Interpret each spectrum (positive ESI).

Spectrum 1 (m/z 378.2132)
strong (>30%): 95.0853 [C7H11+] 97.0648 [C6H9O+] 99.0442 [C5H7O2+] 101.0595 [C5H9O2+] 111.0443 [C6H7O2+] 113.0602 [C6H9O2+] 115.0748 [C6H11O2+] 123.0812 [C8H11O+] 131.0713 [C6H11O3+] 141.0908 [C8H13O2+]
medium (5-30%): 109.1014 [C8H13+] 111.0812 [C7H11O+] 137.0965 [C9H13O+] 153.1317
ID: Ion formula probably C17H32NO8+. A better scan would help confirm this. Confidence 0.71. Observed at 9.8 min.

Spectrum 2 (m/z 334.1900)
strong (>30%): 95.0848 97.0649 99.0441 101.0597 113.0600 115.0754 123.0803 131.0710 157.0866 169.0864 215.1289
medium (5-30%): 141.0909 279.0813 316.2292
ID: By mass alone: 157.0866 C8H13O3+, 131.0710 C6H11O3+, 115.0754 C6H11O2+, 113.0600 C6H9O2+, 101.0597 C5H9O2+, 99.0441 C5H7O2+, 97.0649 C6H9O+. Observed at 9.8 min.

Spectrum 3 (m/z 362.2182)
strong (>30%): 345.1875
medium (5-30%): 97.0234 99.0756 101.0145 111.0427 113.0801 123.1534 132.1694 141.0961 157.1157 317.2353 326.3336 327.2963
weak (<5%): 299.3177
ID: Ion formula C17H32NO7+; adduct and structure open. A better scan would help confirm this. Observed at 9.8 min.

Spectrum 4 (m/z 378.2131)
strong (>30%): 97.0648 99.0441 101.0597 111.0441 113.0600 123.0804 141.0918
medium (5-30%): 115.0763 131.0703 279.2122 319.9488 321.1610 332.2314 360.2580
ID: Formula candidates: C17H32NO8+ 0.63. The first would be C17H28O8 as [M+NH4]+. Under C17H32NO8+: peaks explained: 141.0918 C8H13O2+, 131.0703 C6H11O3+, 123.0804 C8H11O+, 115.0763 C6H11O2+, 113.0600 C6H9O2+, 111.0441 C6H7O2+, 101.0597 C5H9O2+, 99.0441 C5H7O2+, 97.0648 C6H9O+. Observed at 9.5 min.

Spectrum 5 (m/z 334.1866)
strong (>30%): 95.0848 [C7H11+] 97.0647 [C6H9O+] 99.0443 [C5H7O2+] 101.0599 [C5H9O2+] 111.0803 [C7H11O+] 113.0594 [C6H9O2+] 115.0754 [C6H11O2+] 123.0804 [C8H11O+] 131.0711 [C6H11O3+] 169.0863 [C9H13O3+ (C6H15NO4 lost)] 215.1287 [C11H19O4+ (C4H9NO3 lost)]
medium (5-30%): 109.0646 [C7H9O+] 165.0914 [C10H13O2+ (C5H15NO5 lost)] 241.2711
ID: Ion formula probably C15H28NO7+. This spectrum alone may not be enough to confirm it. Confidence 0.80. Observed at 9.9 min.

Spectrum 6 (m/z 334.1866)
strong (>30%): 97.0647 [C6H9O+] 99.0440 [C5H7O2+] 101.0599 [C5H9O2+] 109.0649 [C7H9O+] 113.0598 [C6H9O2+] 115.0755 [C6H11O2+] 131.0708 [C6H11O3+] 169.0866 [C9H13O3+ (C6H15NO4 lost)] 215.1282 [C11H19O4+ (C4H9NO3 lost)]
medium (5-30%): 109.1013 [C8H13+] 123.0808 [C8H11O+] 137.0966 [C9H13O+ (C6H15NO6 lost)] 241.2710 293.9785
ID: Ion formula probably C15H28NO7+. This spectrum alone may not be enough to confirm it. Confidence 0.80. Observed at 9.6 min.

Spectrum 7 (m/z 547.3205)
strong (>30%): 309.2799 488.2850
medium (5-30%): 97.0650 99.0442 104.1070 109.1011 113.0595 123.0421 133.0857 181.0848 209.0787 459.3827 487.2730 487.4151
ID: By mass alone: 109.1011 C8H13+, 104.1070 C5H14NO+, 99.0442 C5H7O2+, 97.0650 C6H9O+. Observed at 9.7 min.

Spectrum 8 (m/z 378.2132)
strong (>30%): 111.0442 [C6H7O2+]
medium (5-30%): 97.0648 [C6H9O+] 99.0442 [C5H7O2+] 115.0749 [C6H11O2+] 223.7766 319.3200 320.0294 360.1967
ID: Ion formula probably C17H32NO8+. A better scan would help confirm this. Confidence 0.73. Observed at 9.6 min.

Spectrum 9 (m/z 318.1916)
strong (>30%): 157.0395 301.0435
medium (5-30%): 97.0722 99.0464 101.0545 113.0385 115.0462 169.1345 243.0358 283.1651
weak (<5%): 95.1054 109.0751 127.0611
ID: Ion formula probably C15H28NO6+. A better scan would help confirm this. Much of the strong signal is not assigned to this ion. Observed at 9.6 min.

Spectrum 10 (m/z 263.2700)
strong (>30%): 132.1387 [C7H18NO+ (C7H17NO lost)]
medium (5-30%): 95.0856 [C7H11+ (C7H24N2O2 lost)] 104.9924 109.1014 [C8H13+ (C6H22N2O2 lost)] 245.1549 245.2273
weak (<5%): 121.1015 [C9H13+ (C5H22N2O2 lost)] 123.1171 [C9H15+ (C5H20N2O2 lost)] 135.1173 [C10H15+ (C4H20N2O2 lost)]
ID: Ion formula probably C14H35N2O2+. Confidence 0.74. Observed at 9.9 min.

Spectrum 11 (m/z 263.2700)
strong (>30%): 132.1386 [C7H18NO+ (C7H17NO lost)]
medium (5-30%): 104.9924 109.1014 [C8H13+ (C6H22N2O2 lost)] 245.1543 245.2269
weak (<5%): 95.0855 [C7H11+ (C7H24N2O2 lost)] 123.1171 [C9H15+ (C5H20N2O2 lost)]
ID: Ion formula probably C14H35N2O2+. Confidence 0.74. Observed at 9.4 min.

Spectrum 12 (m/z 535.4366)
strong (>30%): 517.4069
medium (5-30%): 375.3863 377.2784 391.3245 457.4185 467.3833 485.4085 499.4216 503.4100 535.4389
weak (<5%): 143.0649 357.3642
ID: Ion formula probably C33H59O5+. Much of the strong signal is not assigned to this ion. Observed at 9.6 min.

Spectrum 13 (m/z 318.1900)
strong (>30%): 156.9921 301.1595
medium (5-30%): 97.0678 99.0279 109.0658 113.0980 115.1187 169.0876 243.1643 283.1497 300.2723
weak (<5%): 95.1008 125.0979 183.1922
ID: Ion formula C15H28NO6+; adduct and structure open. A better scan would help confirm this. Observed at 9.8 min.

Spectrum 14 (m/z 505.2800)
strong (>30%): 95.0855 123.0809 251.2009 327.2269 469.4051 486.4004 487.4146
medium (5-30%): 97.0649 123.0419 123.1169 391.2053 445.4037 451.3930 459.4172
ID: By mass alone: 123.1169 C9H15+, 123.0809 C8H11O+, 97.0649 C6H9O+, 95.0855 C7H11+. Observed at 9.7 min.

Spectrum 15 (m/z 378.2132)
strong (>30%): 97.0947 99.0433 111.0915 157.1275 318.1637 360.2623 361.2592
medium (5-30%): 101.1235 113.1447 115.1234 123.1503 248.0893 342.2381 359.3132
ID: Ion formula probably C17H32NO8+. A better scan would help confirm this. Observed at 9.8 min.

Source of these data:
Species: Homo sapiens
Acquired on: LTQ Velos ETD
Material: blood plasma
Method: LC-MS/MS lipidomics, positive mode
Title: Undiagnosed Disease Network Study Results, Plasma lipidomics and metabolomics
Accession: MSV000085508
